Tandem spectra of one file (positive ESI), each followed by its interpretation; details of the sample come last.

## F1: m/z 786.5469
117.092 0.011 C6H13O2+
157.127 0.012
175.135 0.019 C9H19O3+
337.108 0.011
389.253 0.012
447.300 0.021
505.338 0.021
506.341 0.015
563.379 0.014
786.547 1.000 precursor
Tentatively the lipid PC O-36:6 (C44H78NO7P, [M+Na]+). Another ion of the same compound would help confirm this. (p = 0.58). RT 9.5 min.

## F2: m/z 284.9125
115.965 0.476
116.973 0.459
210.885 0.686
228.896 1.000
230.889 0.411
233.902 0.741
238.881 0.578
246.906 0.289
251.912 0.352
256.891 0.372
Reads as inorganic or metal-containing ion. (p = 0.80). RT 11.1 min.

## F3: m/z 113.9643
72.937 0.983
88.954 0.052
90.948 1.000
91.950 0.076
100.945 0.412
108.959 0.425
Reads as inorganic or metal-containing ion. (p = 0.80). RT 12.4 min.

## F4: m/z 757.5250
117.093 0.015
175.132 0.014 C9H19O3+
186.126 0.009
389.257 0.013
447.292 0.012
505.348 0.015
563.377 0.013
621.431 0.013
679.470 0.010
757.526 1.000 precursor
Tentative composition C42H75N2NaO6P+. Another ion of the same compound would help confirm this. (p = 0.86). RT 9.4 min.

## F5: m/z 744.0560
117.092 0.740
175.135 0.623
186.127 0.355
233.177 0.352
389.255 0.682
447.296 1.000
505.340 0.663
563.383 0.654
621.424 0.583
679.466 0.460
No confident match or formula. RT 9.4 min.

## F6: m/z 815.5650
175.138 0.012
186.126 0.012
337.109 0.036
447.300 0.016
505.337 0.033 C28H51NaO4P+
563.382 0.013
621.421 0.019 C34H63NaO6P+
679.467 0.009
737.511 0.014 C40H75NaO8P+ (loss of C6H6)
815.565 1.000 precursor
Tentative composition C46H81NaO8P+. Another ion of the same compound would help confirm this. (p = 0.59). RT 9.8 min.

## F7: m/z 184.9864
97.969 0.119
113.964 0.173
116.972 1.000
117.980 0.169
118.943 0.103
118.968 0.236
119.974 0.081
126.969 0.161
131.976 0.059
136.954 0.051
Reads as inorganic or metal-containing ion. (p = 0.80). RT 12.2 min.

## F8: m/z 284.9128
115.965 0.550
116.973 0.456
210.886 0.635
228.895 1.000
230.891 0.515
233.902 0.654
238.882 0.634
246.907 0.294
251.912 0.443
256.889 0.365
Reads as inorganic or metal-containing ion. (p = 0.80). RT 10.6 min.

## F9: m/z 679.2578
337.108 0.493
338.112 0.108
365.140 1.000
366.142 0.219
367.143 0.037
Candidate ion formulas, none certain: C33H43O15+, score 0.28. RT 9.3 min.

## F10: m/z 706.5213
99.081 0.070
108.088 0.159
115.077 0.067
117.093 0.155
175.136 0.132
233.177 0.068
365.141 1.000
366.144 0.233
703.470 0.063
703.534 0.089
Tentative composition C41H73NO6P+. Another ion of the same compound would help confirm this. RT 9.2 min.

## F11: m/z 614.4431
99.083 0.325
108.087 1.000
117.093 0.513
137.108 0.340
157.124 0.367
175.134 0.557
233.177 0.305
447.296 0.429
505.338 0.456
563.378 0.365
Fragments with one fitting formula: 137.108 C8H13N2+, 99.083 C6H11O+. RT 10.7 min.

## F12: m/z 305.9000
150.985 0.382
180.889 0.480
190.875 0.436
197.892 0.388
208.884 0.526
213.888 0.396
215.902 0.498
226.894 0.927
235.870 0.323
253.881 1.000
Reads as inorganic or metal-containing ion. (p = 0.80). RT 12.4 min.

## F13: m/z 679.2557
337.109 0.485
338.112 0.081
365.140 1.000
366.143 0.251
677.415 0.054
Candidate ion formulas, none certain: C33H43O15+, score 0.17; C40H39O10+, score 0.09; C31H44NaO15+, score 0.08. RT 9.9 min.

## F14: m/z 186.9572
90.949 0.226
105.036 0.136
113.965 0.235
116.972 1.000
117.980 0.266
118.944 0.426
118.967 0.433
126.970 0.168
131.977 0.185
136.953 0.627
Reads as inorganic or metal-containing ion. (p = 0.80). RT 12.5 min.

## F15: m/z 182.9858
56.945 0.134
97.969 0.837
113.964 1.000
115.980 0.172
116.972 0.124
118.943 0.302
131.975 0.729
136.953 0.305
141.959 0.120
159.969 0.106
Reads as inorganic or metal-containing ion. (p = 0.80). RT 12.4 min.

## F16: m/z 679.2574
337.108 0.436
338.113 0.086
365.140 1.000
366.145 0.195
Candidate ion formulas, none certain: C33H43O15+, score 0.24. RT 9.3 min.

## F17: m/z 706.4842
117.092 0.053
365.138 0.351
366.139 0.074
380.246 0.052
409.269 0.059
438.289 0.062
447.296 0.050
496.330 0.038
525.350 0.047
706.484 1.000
Unassigned. RT 11.7 min.

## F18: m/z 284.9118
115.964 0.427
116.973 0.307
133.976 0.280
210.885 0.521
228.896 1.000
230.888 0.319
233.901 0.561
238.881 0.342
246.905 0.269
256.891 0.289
Reads as inorganic or metal-containing ion. (p = 0.80). RT 11.6 min.

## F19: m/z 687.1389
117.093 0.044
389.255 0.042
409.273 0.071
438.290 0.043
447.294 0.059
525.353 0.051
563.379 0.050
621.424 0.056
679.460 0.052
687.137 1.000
Fragments with one fitting formula: 117.093 C6H13O2+. RT 11.3 min.

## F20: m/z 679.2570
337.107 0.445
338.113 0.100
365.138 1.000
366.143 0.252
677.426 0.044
Candidate ion formulas, none certain: C33H43O15+, score 0.32; C40H39O10+, score 0.12. RT 10.4 min.

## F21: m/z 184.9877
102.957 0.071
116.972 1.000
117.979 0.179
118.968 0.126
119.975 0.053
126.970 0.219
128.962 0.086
Reads as inorganic or metal-containing ion. (p = 0.80). RT 12.0 min.

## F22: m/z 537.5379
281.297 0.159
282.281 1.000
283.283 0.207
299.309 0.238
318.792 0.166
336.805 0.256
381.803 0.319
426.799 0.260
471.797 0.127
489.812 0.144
Tentatively N-[2-(hexadecanoylamino)ethyl]hexadecanamide, CCCCCCCCCCCCCCCC(=O)NCCNC(=O)CCCCCCCCCCCCCCC or a related isomer (C34H68N2O2, [M+H]+). Much of the strong signal is not assigned to this ion. RT 11.3 min.

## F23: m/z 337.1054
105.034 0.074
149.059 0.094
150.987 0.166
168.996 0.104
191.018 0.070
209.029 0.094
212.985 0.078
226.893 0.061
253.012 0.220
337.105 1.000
Tentative composition C18H18NaO5+. RT 12.4 min.

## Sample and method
Source: Homo sapiens
Instrument: maXis
Preparation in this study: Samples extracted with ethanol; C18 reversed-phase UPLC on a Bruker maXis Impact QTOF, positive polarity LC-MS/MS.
Run details: method: C18 RP-UPLC maXis Impact positive mode; clinical group: healthy late preterm infant; material: skin swab
Tags: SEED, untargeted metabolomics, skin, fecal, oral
